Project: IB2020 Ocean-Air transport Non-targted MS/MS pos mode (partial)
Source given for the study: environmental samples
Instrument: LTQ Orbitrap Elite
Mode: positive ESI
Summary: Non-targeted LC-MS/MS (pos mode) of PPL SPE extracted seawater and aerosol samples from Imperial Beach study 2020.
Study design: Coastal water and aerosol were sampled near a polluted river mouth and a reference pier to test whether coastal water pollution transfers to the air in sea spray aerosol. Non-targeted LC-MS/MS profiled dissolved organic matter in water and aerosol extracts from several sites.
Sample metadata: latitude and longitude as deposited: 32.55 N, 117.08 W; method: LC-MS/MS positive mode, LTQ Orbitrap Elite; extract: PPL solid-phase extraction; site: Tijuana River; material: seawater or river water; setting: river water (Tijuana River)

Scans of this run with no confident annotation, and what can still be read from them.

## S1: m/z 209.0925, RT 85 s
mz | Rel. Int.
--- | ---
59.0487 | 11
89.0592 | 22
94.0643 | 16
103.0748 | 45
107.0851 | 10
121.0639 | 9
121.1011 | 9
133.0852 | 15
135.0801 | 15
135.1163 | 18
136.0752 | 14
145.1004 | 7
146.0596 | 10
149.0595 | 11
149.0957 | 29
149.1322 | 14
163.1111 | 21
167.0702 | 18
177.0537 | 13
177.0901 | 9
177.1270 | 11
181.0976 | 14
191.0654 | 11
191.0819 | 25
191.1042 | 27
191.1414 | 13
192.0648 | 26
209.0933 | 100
Ion C10H13N2O3+, likely [M+H]+ of C10H12N2O3; structure open.

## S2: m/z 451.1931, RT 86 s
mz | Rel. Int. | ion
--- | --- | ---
84.0439 | 9 | C4H6NO+
96.0439 | 6 | C5H6NO+
97.0281 | 1 | 
98.0596 | 5 | C5H8NO+
109.0278 | 1 | 
126.0545 | 100 | C6H8NO2+
127.0386 | 2 | 
138.0545 | 99 | C7H8NO2+
144.0651 | 50 | C6H10NO3+
162.0758 | 2 | 
168.0651 | 42 | C8H10NO3+
184.0964 | 1 | 
186.0755 | 39 | C8H12NO4+
200.0915 | 3 | 
204.0861 | 73 | C8H14NO5+
230.1017 | 61 | C10H16NO5+
248.1123 | 76 | C10H18NO6+
251.1018 | 8 | 
292.1175 | 1 | 
295.1283 | 2 | 
355.1494 | 8 | C16H23N2O7+ (loss of C2H8O4)
451.1972 | 4 | 
Ion formula probably C18H31N2O11+. (p = 0.69)

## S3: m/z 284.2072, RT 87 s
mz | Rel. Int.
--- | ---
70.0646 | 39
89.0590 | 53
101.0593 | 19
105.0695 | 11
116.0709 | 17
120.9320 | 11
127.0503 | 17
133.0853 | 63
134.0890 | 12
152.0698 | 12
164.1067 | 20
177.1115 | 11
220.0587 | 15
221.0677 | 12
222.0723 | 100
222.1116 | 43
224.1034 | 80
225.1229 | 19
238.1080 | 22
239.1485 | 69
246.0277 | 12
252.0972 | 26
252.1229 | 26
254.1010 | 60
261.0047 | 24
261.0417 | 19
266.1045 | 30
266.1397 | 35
Composition C12H30NO6+; not identified further. This scan alone may not settle the call.

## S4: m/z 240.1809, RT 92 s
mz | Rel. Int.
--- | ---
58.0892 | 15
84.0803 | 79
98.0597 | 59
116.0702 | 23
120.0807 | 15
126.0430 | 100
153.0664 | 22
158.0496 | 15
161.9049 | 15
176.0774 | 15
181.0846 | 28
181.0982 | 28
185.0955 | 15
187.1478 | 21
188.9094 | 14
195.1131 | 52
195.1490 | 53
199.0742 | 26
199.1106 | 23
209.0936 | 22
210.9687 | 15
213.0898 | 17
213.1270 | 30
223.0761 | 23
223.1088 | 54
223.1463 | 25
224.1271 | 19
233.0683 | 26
Composition C10H26NO5+; not identified further. This scan alone may not settle the call. Some main peaks are unassigned, so the spectrum may be mixed.

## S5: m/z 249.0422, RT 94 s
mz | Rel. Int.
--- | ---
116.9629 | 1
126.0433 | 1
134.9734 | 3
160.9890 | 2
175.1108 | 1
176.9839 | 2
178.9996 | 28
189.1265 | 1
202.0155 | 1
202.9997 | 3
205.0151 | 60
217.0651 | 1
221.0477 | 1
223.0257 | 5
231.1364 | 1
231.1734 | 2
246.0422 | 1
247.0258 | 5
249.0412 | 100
Likely iron adduct ion: FeC8H17O5+. (p = 0.78)

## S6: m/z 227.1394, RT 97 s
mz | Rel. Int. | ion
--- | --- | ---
70.0646 | 26 | C4H8N+
84.0444 | 1 | 
84.0802 | 12 | C5H10N+
116.0698 | 4 | C5H10NO2+
126.0433 | 7 | 
130.0856 | 11 | C6H12NO2+ (loss of C5H7NO)
130.9780 | 3 | 
148.9888 | 7 | 
153.0536 | 1 | 
157.1005 | 2 | 
167.0691 | 2 | C9H11O3+ (loss of C2H8N2)
167.0818 | 2 | 
167.1059 | 1 | 
168.0288 | 3 | 
181.0600 | 43 | 
181.0989 | 2 | 
181.1328 | 22 | C10H17N2O+ (loss of CH2O2)
185.0936 | 1 | 
195.0988 | 2 | 
195.1124 | 1 | 
199.1111 | 3 | 
207.0309 | 9 | 
209.0956 | 3 | 
209.1308 | 3 | 
209.1636 | 2 | 
210.0385 | 4 | 
213.0437 | 2 | 
227.1385 | 100 | C11H19N2O3+ precursor
Ion C11H19N2O3+, likely [M+H]+ of C11H18N2O3; structure open. Class: Carboxylic acids and derivatives. (p = 0.80)

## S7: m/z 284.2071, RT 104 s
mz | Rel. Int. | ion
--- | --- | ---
70.0647 | 4 | 
84.0805 | 1 | 
89.0592 | 41 | C4H9O2+
101.0593 | 1 | 
107.0696 | 3 | 
127.0500 | 1 | 
127.0859 | 2 | 
130.0857 | 5 | 
133.0854 | 67 | C6H13O3+
151.0958 | 9 | C6H15O4+
167.1177 | 2 | 
177.1116 | 13 | 
181.0685 | 1 | 
187.1069 | 3 | 
195.0755 | 3 | 
195.1228 | 6 | C8H19O5+ (loss of C4H11NO)
213.1231 | 2 | 
221.1383 | 1 | 
224.1032 | 7 | 
226.1435 | 2 | 
239.1482 | 100 | C10H23O6+ (loss of C2H7N)
249.0869 | 6 | 
252.0955 | 1 | 
265.9746 | 2 | 
266.1044 | 2 | 
266.1354 | 5 | 
266.1749 | 2 | 
267.0980 | 2 | 
[M+NH4]+ of C12H26O6; best candidate, uncertain: 3,6,9,12,15-Pentaoxaheptadecan-1-ol, CCOCCOCCOCCOCCOCCO. Class: Organooxygen compounds. (p = 0.53).
Candidates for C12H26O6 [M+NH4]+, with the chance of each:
  3,6,9,12,15-Pentaoxaheptadecan-1-ol, CCOCCOCCOCCOCCOCCO (0.53)
  none of these (0.47)

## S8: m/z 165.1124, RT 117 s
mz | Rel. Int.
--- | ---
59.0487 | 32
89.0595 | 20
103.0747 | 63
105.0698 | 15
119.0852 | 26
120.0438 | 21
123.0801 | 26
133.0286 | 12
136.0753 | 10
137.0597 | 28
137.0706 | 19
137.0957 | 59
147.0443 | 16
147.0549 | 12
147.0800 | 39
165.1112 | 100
[M+H]+ of C7H16O4; best candidate, uncertain: Triethylene glycol monomethyl ether, COCCOCCOCCO.

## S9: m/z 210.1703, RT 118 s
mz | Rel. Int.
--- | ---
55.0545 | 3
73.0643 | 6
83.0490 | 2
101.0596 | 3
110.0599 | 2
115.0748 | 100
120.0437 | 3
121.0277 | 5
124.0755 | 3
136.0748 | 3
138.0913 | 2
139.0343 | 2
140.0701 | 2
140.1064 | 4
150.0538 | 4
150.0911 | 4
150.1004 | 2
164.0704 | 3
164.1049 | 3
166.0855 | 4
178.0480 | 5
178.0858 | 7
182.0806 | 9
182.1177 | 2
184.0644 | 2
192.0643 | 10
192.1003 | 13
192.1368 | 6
Unknown.

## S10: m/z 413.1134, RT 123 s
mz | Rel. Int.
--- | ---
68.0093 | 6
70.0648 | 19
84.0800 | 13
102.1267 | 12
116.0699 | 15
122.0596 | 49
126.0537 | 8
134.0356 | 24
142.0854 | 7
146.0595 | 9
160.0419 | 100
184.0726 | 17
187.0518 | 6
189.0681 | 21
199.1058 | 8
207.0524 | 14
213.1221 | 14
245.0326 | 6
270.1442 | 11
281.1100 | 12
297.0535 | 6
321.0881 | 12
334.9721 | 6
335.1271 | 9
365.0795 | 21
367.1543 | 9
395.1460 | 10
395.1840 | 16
Small ions: 142.0854 C7H12NO2+, 122.0596 C7H8NO+, 116.0699 C5H10NO2+, 84.0800 C5H10N+, 70.0648 C4H8N+. Formula candidates: C16H21N4O7S+ (score 0.17, explains 76%).

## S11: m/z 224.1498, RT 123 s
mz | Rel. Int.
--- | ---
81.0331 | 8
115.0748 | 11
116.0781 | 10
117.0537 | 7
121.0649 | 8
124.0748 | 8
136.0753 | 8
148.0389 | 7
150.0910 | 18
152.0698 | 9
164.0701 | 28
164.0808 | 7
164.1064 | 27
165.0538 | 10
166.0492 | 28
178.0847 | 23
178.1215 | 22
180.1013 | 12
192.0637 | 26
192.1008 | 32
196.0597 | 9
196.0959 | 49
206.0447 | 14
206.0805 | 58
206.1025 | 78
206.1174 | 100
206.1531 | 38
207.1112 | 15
Small ions: 164.1064 C10H14NO+, 152.0698 C8H10NO2+, 150.0910 C9H12NO+.

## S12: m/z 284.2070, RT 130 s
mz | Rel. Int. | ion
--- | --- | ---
89.0592 | 42 | C4H9O2+
107.0697 | 3 | 
110.0708 | 3 | 
111.0549 | 2 | 
112.0752 | 2 | 
126.0910 | 3 | 
132.0439 | 5 | 
133.0855 | 64 | C6H13O3+
134.0887 | 3 | 
139.0510 | 4 | 
148.0562 | 1 | 
151.0615 | 2 | 
151.0960 | 8 | C6H15O4+
166.0605 | 3 | 
177.1117 | 14 | 
195.1223 | 7 | C8H19O5+ (loss of C4H11NO)
196.0453 | 3 | 
212.1175 | 3 | 
225.0242 | 2 | 
239.1484 | 100 | C10H23O6+ (loss of C2H7N)
240.1520 | 5 | 
242.0500 | 3 | 
242.0928 | 1 | 
257.1031 | 2 | 
257.1387 | 4 | 
266.1033 | 1 | 
266.1368 | 3 | 
266.1880 | 3 | 
[M+NH4]+ of C12H26O6; best candidate, uncertain: 3,6,9,12,15-Pentaoxaheptadecan-1-ol, CCOCCOCCOCCOCCOCCO. Class: Organooxygen compounds. (p = 0.53).
Candidates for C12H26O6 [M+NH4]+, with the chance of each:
  3,6,9,12,15-Pentaoxaheptadecan-1-ol, CCOCCOCCOCCOCCOCCO (0.53)
  none of these (0.47)

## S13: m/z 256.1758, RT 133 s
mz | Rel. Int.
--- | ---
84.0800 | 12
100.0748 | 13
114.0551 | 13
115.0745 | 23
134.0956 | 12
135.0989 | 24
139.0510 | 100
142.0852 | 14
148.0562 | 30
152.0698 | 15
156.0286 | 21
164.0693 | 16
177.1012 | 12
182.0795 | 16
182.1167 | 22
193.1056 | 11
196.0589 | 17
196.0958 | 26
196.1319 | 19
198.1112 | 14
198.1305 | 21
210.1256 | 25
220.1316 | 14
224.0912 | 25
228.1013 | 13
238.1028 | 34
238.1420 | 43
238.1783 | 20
Small ions: 134.0956 C9H12N+, 84.0800 C5H10N+.

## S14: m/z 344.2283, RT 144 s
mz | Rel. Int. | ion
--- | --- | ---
70.0646 | 4 | 
84.0802 | 2 | 
85.0280 | 4 | 
86.0958 | 3 | 
87.0436 | 100 | C4H7O2+
89.0594 | 5 | C4H9O2+ from *CCOCCO
99.0434 | 2 | 
116.0698 | 3 | 
123.0788 | 2 | 
128.0696 | 3 | 
130.0856 | 5 | 
131.0698 | 15 | C6H11O3+
157.0858 | 6 | C8H13O3+
165.0907 | 4 | 
169.0964 | 2 | 
175.0960 | 45 | C8H15O4+
177.1107 | 2 | 
185.0912 | 4 | 
206.1168 | 2 | 
213.0690 | 3 | 
229.1552 | 3 | 
241.1531 | 2 | 
247.1274 | 3 | 
263.1481 | 8 | C12H23O6+ (loss of C2H11NO2)
273.1429 | 2 | 
281.1414 | 2 | 
326.1024 | 4 | 
326.1633 | 2 | 
Likely heptaethylene glycol, OCCOCCOCCOCCOCCOCCOCCO (C14H30O8, [M+NH4]+). Class: Organooxygen compounds. (p = 0.78).
Candidates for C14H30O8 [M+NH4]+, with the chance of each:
  heptaethylene glycol, OCCOCCOCCOCCOCCOCCOCCO (0.78)
  none of these (0.22)

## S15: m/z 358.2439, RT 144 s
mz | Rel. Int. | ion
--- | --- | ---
70.0647 | 10 | 
86.0959 | 12 | 
89.0592 | 61 | C4H9O2+
99.0433 | 6 | C5H7O2+
101.0592 | 39 | C5H9O2+
107.0696 | 11 | C4H11O3+
114.0654 | 5 | 
116.0701 | 11 | 
130.0861 | 8 | 
133.0854 | 100 | C6H13O3+
145.0855 | 35 | C7H13O3+
151.0960 | 32 | C6H15O4+
163.0953 | 11 | C7H15O4+
177.1114 | 8 | C8H17O4+
178.0856 | 31 | C10H12NO2+
189.1111 | 8 | C9H17O4+
197.1274 | 5 | 
207.1230 | 8 | 
209.0912 | 6 | 
215.1379 | 15 | 
227.1740 | 9 | 
244.2015 | 11 | 
245.1113 | 8 | 
251.1488 | 10 | 
259.1276 | 7 | 
269.1596 | 11 | 
313.1849 | 69 | C13H29O8+ (loss of C2H7N)
340.1789 | 7 | 
Ion formula probably C15H36NO8+. (p = 0.85)

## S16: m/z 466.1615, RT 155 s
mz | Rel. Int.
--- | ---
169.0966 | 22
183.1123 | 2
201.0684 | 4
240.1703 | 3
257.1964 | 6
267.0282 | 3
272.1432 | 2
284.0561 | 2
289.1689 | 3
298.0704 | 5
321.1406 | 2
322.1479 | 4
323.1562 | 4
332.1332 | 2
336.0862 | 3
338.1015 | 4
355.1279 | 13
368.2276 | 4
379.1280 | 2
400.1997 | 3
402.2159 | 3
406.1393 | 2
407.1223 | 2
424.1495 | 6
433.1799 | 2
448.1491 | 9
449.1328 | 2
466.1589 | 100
Neutral losses: NH3 to 449.1328, H2O to 448.1491, C2H2O to 424.1495, C2H4O2 to 406.1393. Small ions: 169.0966 C8H13N2O2+. Formula candidates: C25H28N3O2S2+ (score 0.39, explains 89%); C19H29N3NaO7S+ (score 0.27, explains 82%).

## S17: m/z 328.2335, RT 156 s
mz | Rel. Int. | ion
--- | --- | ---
87.0437 | 1 | 
89.0592 | 77 | C4H9O2+
90.0624 | 6 | 
107.0698 | 6 | C4H11O3+
130.0862 | 1 | 
133.0853 | 100 | C6H13O3+
134.0886 | 9 | 
151.0958 | 4 | C6H15O4+
161.0641 | 2 | 
177.1115 | 31 | C8H17O4+
178.1150 | 3 | 
195.1221 | 9 | C8H19O5+
221.1375 | 2 | 
239.1481 | 10 | C10H23O6+ (loss of C4H11NO)
283.1742 | 80 | C12H27O7+ (loss of C2H7N)
284.1775 | 8 | 
Ion C14H34NO7+, likely [M+NH4]+ of C14H30O7; structure open. Class: Organooxygen compounds. (p = 0.89).
Candidates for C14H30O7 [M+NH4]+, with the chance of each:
  CCOCCOCCOCCOCCOCCOCCO (0.61)
  none of these (0.39)

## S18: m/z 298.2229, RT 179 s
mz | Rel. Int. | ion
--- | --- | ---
59.0488 | 11 | C3H7O+
89.0592 | 36 | C4H9O2+
103.0748 | 79 | C5H11O2+
104.0783 | 3 | 
107.0698 | 3 | 
111.0797 | 3 | 
133.0854 | 54 | C6H13O3+
134.0890 | 2 | 
143.0810 | 2 | 
144.0653 | 6 | 
146.0591 | 6 | 
147.1011 | 40 | C7H15O3+
148.1047 | 2 | 
149.0229 | 8 | 
150.0262 | 10 | 
156.1011 | 2 | 
165.1113 | 5 | C7H17O4+
177.1116 | 13 | 
206.0522 | 2 | 
209.1378 | 7 | C9H21O5+ (loss of C4H11NO)
212.0912 | 2 | 
224.0635 | 2 | 
253.1639 | 100 | C11H25O6+ (loss of C2H7N)
254.1679 | 8 | 
262.1427 | 2 | 
280.1554 | 3 | 
281.1508 | 2 | 
298.2227 | 4 | C13H32NO6+ precursor
Ion formula probably C13H32NO6+. (p = 0.57)

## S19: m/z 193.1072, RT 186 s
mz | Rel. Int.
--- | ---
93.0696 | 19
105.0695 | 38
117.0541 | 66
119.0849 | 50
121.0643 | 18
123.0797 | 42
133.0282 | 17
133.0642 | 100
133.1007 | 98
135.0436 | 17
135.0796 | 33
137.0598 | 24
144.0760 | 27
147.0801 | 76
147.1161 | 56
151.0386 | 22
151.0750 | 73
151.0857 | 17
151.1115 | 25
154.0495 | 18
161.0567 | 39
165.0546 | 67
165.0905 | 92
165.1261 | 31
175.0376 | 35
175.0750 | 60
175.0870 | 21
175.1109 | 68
Composition C8H17O5+; not identified further. This scan alone may not settle the call.
